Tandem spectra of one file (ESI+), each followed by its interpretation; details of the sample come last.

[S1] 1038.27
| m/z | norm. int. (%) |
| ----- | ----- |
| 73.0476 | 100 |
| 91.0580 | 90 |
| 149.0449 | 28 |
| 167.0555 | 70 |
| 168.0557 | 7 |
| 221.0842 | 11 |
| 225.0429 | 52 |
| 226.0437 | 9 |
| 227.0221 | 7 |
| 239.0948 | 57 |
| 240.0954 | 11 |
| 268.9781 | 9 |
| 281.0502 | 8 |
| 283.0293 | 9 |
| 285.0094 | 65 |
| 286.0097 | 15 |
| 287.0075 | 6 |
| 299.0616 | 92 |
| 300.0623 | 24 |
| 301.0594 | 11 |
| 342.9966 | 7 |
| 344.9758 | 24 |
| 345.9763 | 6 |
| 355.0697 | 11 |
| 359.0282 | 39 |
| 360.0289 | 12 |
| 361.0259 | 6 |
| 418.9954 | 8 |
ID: Likely siloxane background ion. (p = 0.95). Elutes at 64.5 min.

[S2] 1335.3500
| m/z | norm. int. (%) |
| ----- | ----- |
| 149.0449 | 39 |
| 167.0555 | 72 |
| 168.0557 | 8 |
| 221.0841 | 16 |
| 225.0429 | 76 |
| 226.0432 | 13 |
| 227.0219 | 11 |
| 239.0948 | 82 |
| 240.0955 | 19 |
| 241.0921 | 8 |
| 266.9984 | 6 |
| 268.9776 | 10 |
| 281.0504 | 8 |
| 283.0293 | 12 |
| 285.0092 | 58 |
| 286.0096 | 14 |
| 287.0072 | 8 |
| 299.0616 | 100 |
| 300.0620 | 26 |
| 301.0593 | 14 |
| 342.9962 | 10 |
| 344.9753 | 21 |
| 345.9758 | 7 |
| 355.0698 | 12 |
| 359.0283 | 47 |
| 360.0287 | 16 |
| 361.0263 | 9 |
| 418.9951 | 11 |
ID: Likely siloxane background ion. (p = 0.95). Elutes at 64.6 min.

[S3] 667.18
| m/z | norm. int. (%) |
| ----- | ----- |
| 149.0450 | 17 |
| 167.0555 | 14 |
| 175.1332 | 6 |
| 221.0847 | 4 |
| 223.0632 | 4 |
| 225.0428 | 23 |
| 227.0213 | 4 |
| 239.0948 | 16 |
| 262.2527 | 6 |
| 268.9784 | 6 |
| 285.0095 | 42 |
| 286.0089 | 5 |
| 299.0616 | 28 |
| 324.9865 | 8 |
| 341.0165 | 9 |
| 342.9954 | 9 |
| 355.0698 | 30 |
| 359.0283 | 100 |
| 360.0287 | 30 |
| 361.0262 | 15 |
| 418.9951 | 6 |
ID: Likely siloxane background ion. (p = 0.95). Elutes at 64.6 min.

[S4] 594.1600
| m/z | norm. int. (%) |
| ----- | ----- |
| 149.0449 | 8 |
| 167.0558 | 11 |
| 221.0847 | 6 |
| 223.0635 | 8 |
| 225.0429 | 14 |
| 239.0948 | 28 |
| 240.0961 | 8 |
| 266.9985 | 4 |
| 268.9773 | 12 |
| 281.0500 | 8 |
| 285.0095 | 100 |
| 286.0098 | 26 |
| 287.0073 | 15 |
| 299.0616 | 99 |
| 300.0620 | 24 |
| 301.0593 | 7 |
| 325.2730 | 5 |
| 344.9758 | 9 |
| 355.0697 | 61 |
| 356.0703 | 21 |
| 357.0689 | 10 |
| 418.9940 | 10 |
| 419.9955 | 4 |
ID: Likely siloxane background ion. (p = 0.95). Elutes at 64.6 min.

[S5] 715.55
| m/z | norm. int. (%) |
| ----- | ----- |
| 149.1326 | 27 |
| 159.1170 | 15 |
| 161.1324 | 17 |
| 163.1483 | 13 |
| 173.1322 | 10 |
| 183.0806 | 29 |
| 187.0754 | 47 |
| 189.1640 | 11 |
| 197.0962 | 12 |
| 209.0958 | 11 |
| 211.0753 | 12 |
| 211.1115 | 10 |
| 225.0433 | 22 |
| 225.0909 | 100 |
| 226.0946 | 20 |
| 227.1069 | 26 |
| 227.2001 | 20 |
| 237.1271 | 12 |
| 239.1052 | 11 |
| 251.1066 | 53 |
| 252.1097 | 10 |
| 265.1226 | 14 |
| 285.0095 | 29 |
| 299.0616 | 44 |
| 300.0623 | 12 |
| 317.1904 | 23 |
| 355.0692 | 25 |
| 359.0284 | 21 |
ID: By mass alone: 163.1483 C12H19+, 159.1170 C12H15+, 149.1326 C11H17+. Elutes at 64.6 min.

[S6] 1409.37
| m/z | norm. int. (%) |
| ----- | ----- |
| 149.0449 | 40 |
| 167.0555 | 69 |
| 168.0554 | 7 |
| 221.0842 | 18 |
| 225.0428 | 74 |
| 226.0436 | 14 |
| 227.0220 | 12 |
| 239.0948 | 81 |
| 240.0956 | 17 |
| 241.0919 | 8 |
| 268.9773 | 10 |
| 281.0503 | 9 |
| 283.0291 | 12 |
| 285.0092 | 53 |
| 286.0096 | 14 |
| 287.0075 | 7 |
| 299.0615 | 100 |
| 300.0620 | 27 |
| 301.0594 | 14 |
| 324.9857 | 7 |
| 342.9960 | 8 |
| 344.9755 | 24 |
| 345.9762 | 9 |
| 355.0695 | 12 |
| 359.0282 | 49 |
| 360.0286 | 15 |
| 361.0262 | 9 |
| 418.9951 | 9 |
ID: Likely siloxane background ion. (p = 0.95). Elutes at 64.6 min.

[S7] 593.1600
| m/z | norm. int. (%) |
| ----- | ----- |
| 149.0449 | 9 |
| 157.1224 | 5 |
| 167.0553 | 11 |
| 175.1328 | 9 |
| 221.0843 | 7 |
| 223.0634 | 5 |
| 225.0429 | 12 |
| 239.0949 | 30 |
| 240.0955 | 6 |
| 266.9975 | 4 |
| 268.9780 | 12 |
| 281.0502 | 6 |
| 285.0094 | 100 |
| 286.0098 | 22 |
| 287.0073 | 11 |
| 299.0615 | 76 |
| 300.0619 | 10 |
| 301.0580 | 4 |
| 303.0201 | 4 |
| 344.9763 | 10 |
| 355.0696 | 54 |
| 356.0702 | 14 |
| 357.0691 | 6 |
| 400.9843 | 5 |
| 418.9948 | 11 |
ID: Likely siloxane background ion. (p = 0.95). Elutes at 64.6 min.

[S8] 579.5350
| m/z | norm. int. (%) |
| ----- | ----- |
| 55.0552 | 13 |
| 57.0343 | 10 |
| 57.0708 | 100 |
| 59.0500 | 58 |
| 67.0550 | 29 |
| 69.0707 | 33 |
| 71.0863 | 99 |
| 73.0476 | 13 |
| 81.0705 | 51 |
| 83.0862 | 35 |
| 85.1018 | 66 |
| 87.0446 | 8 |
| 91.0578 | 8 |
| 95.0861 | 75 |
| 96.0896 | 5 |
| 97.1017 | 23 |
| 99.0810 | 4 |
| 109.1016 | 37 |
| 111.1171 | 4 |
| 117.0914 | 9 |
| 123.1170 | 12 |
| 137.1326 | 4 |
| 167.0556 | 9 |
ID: By mass alone: 123.1170 C9H15+, 117.0914 C6H13O2+, 109.1016 C8H13+, 97.1017 C7H13+, 95.0861 C7H11+, 87.0446 C4H7O2+, 85.1018 C6H13+, 83.0862 C6H11+, 81.0705 C6H9+, 71.0863 C5H11+, 69.0707 C5H9+, 67.0550 C5H7+, 59.0500 C3H7O+, 57.0343 C3H5O+. Elutes at 64.6 min.

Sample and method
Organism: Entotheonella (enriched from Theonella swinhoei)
Instrument: Q Exactive
Dataset: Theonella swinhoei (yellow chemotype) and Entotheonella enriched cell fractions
